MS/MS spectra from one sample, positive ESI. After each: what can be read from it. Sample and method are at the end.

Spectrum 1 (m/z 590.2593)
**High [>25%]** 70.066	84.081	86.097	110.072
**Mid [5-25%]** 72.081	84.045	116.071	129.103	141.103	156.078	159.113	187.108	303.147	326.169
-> Ion C26H36N7O9+, likely [M+H]+ of C26H35N7O9; structure open. Likely class: Polypeptides. tR 2.2 min.
Chance of each structure for C26H35N7O9 [M+H]+: CC(NC(=O)C(NC(=O)C(N)CC(=O)O)C(C)O)C(=O)NC(Cc1cnc[nH]1)C(=O)NC(Cc1ccccc1)C(=O)O (in silico), p=0.04 | CC(NC(=O)C(CCC(=O)O)NC(=O)C(N)CO)C(=O)NC(Cc1cnc[nH]1)C(=O)NC(Cc1ccccc1)C(=O)O (in silico), p=0.03 | CC(NC(=O)C(CO)NC(=O)C(N)CCC(=O)O)C(=O)NC(Cc1cnc[nH]1)C(=O)NC(Cc1ccccc1)C(=O)O (in silico), p=0.03 | none of these, p=0.90

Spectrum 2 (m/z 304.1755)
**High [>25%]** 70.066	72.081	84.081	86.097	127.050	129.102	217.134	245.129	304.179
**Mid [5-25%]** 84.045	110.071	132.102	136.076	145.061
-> Ion C15H22N5O2+, likely [M+H]+ of C15H21N5O2; structure open. Likely class: Carboxylic acids and derivatives. tR 0.7 min.
Chance of each structure for C15H21N5O2 [M+H]+: N=C(N)NCCCC1NC(=O)C(Cc2ccccc2)NC1=O, p=0.52 | CC1(CCNC(=N)N)NC(=O)C(Cc2ccccc2)NC1=O (in silico), p=0.03 | none of these, p=0.45

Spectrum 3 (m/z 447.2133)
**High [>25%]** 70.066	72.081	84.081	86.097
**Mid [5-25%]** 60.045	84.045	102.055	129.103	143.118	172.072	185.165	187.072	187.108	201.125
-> Low-mass fragments fit 143.118 C7H15N2O+, 129.103 C6H13N2O+, 86.097 C5H12N+, 84.081 C5H10N+, 84.045 C4H6NO+, 72.081 C4H10N+, 70.066 C4H8N+, 60.045 C2H6NO+. Often a marker: 86.097 (leucine or isoleucine immonium), 84.081 (lysine or pipecolate immonium), 70.066 (proline immonium); isomers are possible. Ranked ion formulas (unconfirmed): C23H31N2O7+ (score 0.60, explains 90%). The first would be C23H30N2O7 as [M+H]+. tR 0.6 min.

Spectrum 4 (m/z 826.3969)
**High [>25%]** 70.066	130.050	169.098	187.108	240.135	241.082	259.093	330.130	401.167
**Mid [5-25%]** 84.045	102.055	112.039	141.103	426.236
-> Ion C35H56N9O14+, likely [M+H]+ of C35H55N9O14; structure open. tR 2.3 min.
Chance of each structure for C35H55N9O14 [M+H]+: CC(=O)NC(CO)C(=O)NC(CCC(=O)O)C(=O)NC(C)C(=O)NC(C)C(=O)N1CCCC1C(=O)NC(C)C(=O)NC(C)C(=O)N1CCCC1C(=O)NC(C)C(=O)O (in silico), p=0.21 | none of these, p=0.79

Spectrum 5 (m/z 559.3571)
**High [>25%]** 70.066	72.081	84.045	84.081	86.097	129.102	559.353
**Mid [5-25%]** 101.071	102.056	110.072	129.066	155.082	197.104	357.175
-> Low-mass fragments fit 155.082 C7H11N2O2+, 129.102 C6H13N2O+, 102.056 C4H8NO2+, 86.097 C5H12N+, 84.081 C5H10N+, 84.045 C4H6NO+, 72.081 C4H10N+, 70.066 C4H8N+. Often a marker: 86.097 (leucine or isoleucine immonium), 84.081 (lysine or pipecolate immonium), 84.045 (glutamate or glutamine fragment); isomers are possible. tR 2.2 min.

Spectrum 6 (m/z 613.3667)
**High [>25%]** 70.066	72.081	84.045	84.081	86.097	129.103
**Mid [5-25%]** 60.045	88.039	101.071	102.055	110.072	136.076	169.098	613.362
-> Best ion formula, uncertain: C27H49N8O8+. This ion alone may not settle the call. tR 2.4 min.

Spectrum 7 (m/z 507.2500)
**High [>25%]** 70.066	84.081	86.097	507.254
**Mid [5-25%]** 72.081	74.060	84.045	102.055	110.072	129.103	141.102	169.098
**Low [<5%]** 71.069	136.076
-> Low-mass fragments fit 169.098 C8H13N2O2+, 141.102 C7H13N2O+, 129.103 C6H13N2O+, 110.072 C5H8N3+, 86.097 C5H12N+, 84.081 C5H10N+, 72.081 C4H10N+, 70.066 C4H8N+. Often a marker: 86.097 (leucine or isoleucine immonium), 84.081 (lysine or pipecolate immonium), 70.066 (proline immonium); isomers are possible. Ranked ion formulas (unconfirmed): C29H35N2O6+ (score 0.46, explains 86%). tR 2.3 min.

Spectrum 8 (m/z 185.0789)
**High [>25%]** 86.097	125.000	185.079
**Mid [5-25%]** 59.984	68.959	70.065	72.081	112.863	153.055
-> Best ion formula, uncertain: C5H9N6O2+. May be an in-source fragment. Some main peaks are unassigned, so the spectrum may be mixed. tR 1.2 min.

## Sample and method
Source: Mus musculus
Instrument: Q Exactive
Method: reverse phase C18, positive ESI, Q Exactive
Material: jejunum
Extract: methanol-water (1:1)
Study: ABX 3D Mouse Plates 1-16
Repository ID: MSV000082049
